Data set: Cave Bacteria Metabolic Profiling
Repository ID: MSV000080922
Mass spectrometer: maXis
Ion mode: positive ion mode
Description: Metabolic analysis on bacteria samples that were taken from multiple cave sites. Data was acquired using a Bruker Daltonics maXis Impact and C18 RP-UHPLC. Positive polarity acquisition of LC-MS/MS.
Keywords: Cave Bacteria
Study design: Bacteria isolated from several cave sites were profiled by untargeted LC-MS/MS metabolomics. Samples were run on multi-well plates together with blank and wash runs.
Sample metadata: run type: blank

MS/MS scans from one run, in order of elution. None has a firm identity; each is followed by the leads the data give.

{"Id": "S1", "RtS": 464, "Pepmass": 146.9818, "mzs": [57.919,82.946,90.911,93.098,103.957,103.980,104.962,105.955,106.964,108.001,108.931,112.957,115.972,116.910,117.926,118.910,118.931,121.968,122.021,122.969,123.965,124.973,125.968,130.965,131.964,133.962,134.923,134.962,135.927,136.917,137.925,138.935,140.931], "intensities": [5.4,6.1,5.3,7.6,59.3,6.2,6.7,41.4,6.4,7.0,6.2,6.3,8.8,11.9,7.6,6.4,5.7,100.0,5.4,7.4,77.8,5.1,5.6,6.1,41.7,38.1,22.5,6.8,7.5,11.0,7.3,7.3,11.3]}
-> Reads as inorganic or metal-containing ion.

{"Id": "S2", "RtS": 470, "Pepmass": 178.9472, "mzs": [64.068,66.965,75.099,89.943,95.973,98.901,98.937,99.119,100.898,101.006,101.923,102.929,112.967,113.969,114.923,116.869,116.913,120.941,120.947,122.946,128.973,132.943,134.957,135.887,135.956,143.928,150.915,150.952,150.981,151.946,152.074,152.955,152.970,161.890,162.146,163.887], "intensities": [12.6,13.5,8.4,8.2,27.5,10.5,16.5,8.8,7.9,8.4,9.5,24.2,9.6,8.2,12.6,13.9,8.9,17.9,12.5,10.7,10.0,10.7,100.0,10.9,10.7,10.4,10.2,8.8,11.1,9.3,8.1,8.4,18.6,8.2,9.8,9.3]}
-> Mass differences fit C2H4 to 150.915, CO2 to 134.957, CH2O2 to 132.943. Formula: undetermined. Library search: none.

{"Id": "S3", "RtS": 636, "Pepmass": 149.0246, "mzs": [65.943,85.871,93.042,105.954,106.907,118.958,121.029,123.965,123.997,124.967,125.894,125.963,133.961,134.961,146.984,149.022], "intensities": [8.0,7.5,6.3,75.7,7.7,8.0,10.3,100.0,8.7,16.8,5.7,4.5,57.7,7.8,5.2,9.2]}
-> Reads as inorganic or metal-containing ion.

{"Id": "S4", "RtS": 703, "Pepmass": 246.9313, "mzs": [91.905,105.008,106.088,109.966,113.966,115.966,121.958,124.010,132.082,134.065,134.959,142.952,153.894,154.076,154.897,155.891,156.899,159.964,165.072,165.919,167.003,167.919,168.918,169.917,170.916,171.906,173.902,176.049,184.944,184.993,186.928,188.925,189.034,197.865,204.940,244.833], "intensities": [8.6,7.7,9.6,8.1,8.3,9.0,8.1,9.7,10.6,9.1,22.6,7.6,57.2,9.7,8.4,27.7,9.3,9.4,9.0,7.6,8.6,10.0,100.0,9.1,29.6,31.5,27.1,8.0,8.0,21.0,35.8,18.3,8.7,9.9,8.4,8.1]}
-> Reads as inorganic or metal-containing ion. A better scan would help confirm this.

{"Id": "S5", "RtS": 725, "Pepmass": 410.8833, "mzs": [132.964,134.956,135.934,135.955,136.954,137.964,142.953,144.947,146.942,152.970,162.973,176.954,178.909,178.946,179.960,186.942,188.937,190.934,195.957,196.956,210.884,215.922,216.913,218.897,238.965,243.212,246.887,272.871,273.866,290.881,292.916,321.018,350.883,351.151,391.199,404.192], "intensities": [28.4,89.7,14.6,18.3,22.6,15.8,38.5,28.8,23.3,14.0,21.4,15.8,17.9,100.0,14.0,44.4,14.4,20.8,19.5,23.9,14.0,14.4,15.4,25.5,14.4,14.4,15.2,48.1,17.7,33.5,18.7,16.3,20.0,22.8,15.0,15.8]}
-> Reads as inorganic or metal-containing ion. A better scan would help confirm this.

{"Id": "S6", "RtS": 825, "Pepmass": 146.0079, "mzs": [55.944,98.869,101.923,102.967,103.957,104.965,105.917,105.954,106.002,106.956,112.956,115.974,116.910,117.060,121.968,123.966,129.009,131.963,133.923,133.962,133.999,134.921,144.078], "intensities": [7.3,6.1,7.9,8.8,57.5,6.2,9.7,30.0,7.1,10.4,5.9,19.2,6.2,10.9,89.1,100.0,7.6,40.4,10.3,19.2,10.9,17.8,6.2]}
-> Reads as inorganic or metal-containing ion.

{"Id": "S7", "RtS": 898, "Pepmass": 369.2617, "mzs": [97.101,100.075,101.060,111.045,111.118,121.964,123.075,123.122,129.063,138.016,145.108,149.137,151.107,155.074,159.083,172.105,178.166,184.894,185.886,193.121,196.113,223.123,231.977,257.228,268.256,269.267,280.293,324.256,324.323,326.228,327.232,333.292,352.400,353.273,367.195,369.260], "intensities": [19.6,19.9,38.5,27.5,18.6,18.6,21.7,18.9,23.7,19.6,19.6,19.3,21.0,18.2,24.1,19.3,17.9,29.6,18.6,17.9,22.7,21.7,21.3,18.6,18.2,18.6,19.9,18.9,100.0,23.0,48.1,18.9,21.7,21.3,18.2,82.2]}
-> Formula: undetermined. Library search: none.

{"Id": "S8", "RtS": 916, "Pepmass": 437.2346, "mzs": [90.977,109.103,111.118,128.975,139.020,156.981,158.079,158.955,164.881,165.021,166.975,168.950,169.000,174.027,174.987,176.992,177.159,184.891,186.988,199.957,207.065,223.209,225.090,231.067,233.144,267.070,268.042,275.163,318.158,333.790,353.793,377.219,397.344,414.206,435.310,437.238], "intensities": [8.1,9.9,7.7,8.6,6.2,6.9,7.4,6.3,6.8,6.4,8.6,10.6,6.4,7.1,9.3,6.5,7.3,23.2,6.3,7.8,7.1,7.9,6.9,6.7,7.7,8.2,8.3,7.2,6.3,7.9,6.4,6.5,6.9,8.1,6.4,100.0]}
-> Formula: undetermined. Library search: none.
